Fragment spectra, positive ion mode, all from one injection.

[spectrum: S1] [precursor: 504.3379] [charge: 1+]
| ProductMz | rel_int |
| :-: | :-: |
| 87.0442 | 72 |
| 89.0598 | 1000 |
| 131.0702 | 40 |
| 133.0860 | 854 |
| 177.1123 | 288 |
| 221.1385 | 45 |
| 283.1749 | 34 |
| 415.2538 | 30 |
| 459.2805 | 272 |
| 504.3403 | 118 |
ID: Small ions: 133.0860 C6H13O3+, 89.0598 C4H9O2+, 87.0442 C4H7O2+. Elutes at 4.1 min.

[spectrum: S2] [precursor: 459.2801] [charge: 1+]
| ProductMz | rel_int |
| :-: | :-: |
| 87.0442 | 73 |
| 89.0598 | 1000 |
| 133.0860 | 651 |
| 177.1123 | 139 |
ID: Small ions: 133.0860 C6H13O3+, 89.0598 C4H9O2+, 87.0442 C4H7O2+. Elutes at 4.1 min.

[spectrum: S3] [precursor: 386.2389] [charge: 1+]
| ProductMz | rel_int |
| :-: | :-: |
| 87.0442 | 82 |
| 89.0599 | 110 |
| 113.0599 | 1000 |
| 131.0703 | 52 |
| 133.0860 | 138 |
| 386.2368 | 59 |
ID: Small ions: 133.0860 C6H13O3+, 131.0703 C6H11O3+, 113.0599 C6H9O2+, 89.0599 C4H9O2+, 87.0442 C4H7O2+. Elutes at 4.1 min.

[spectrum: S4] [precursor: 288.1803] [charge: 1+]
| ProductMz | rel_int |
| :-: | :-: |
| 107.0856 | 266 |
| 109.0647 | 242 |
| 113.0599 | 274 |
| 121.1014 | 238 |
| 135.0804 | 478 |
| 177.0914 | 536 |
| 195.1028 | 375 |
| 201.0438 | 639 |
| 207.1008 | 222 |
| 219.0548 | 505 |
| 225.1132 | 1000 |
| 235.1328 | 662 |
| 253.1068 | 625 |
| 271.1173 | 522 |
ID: Small ions: 121.1014 C9H13+, 113.0599 C6H9O2+, 107.0856 C8H11+. Elutes at 4.1 min.

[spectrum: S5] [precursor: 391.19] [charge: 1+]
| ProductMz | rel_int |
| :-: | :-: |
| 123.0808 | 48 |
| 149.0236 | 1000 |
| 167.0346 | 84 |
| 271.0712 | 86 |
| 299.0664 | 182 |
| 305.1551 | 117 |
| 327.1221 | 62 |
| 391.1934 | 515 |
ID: Unassigned. Elutes at 4.1 min.

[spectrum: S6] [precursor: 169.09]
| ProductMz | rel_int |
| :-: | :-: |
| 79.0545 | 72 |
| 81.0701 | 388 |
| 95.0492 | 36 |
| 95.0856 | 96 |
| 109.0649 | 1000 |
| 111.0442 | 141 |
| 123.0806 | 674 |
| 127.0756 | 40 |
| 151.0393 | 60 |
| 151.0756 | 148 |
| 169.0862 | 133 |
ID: Unassigned. Elutes at 4.1 min.

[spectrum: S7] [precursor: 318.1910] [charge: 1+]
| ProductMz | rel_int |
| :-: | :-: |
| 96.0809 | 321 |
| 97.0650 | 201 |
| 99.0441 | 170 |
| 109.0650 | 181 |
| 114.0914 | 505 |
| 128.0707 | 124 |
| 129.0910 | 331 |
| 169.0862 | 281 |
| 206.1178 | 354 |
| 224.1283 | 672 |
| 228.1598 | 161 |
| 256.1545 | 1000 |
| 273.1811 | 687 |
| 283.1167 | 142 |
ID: Small ions: 129.0910 C7H13O2+, 128.0707 C6H10NO2+, 114.0914 C6H12NO+, 109.0650 C7H9O+, 99.0441 C5H7O2+, 97.0650 C6H9O+, 96.0809 C6H10N+. Elutes at 4.1 min.

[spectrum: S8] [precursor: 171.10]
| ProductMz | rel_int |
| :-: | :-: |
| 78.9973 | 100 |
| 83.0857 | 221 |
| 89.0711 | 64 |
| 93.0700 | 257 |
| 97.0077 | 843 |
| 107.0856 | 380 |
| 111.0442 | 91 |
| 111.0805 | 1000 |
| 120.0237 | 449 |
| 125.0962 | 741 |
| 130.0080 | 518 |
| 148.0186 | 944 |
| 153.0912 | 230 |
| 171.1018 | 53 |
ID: Small ions: 125.0962 C8H13O+, 111.0805 C7H11O+, 111.0442 C6H7O2+, 107.0856 C8H11+, 93.0700 C7H9+, 83.0857 C6H11+. Elutes at 4.2 min.

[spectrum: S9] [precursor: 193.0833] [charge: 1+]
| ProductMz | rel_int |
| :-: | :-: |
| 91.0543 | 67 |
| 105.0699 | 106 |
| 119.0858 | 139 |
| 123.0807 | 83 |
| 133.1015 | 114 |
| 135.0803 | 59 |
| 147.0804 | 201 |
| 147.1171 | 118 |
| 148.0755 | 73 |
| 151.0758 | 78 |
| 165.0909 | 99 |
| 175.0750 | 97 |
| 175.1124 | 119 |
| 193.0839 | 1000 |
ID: Small ions: 123.0807 C8H11O+. Elutes at 4.2 min.

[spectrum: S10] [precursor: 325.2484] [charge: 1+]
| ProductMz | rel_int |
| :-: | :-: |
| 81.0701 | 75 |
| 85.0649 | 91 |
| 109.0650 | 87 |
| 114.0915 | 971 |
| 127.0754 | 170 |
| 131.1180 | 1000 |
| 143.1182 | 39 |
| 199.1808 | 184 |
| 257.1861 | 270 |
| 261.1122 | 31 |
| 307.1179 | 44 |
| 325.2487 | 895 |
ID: Small ions: 131.1180 C6H15N2O+, 127.0754 C7H11O2+, 114.0915 C6H12NO+, 109.0650 C7H9O+, 85.0649 C5H9O+, 81.0701 C6H9+. Elutes at 4.2 min.

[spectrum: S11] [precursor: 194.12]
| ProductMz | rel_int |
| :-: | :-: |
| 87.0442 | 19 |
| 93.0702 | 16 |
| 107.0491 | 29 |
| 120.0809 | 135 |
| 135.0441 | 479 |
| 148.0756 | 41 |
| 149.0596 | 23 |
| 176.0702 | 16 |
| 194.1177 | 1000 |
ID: No confident match or formula. Elutes at 4.2 min.

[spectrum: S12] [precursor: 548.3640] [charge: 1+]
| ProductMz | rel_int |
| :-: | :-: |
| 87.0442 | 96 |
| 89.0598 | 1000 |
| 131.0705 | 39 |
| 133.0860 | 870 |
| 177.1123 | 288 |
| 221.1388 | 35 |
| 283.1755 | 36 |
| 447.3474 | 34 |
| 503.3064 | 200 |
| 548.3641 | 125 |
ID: Small ions: 133.0860 C6H13O3+, 89.0598 C4H9O2+, 87.0442 C4H7O2+. Elutes at 4.3 min.

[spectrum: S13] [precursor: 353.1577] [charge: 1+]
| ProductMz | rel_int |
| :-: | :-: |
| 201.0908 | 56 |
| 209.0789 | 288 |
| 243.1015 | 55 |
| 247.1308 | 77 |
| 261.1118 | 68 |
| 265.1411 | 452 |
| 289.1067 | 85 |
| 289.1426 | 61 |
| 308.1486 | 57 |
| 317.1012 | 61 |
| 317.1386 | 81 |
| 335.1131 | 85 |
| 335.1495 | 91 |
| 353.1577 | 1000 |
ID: Not annotated. Elutes at 4.3 min.

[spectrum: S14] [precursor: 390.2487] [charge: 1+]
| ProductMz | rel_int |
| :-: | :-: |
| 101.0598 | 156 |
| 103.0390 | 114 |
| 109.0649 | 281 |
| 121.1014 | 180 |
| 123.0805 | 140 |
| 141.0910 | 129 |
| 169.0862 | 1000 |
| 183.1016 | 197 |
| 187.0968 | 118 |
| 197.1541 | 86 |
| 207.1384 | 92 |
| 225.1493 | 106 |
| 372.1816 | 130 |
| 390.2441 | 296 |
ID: Small ions: 141.0910 C8H13O2+, 123.0805 C8H11O+, 121.1014 C9H13+, 109.0649 C7H9O+, 103.0390 C4H7O3+, 101.0598 C5H9O2+. Elutes at 4.3 min.

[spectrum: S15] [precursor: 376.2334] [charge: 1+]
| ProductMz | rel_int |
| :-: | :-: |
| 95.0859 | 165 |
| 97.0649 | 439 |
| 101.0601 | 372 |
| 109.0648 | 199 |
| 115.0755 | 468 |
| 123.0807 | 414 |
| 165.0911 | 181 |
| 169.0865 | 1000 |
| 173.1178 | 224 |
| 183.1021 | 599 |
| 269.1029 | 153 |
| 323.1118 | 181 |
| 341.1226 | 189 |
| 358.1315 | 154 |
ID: Small ions: 173.1178 C9H17O3+, 169.0865 C9H13O3+, 123.0807 C8H11O+, 115.0755 C6H11O2+, 109.0648 C7H9O+, 101.0601 C5H9O2+, 97.0649 C6H9O+, 95.0859 C7H11+. Elutes at 4.3 min.

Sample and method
MS platform: Q-Exactive
Material: culture dissolved organic matter
Run type: medium control
Extract: filtered (DOM)
Study: Pseudonitzschia Metabolomes
MassIVE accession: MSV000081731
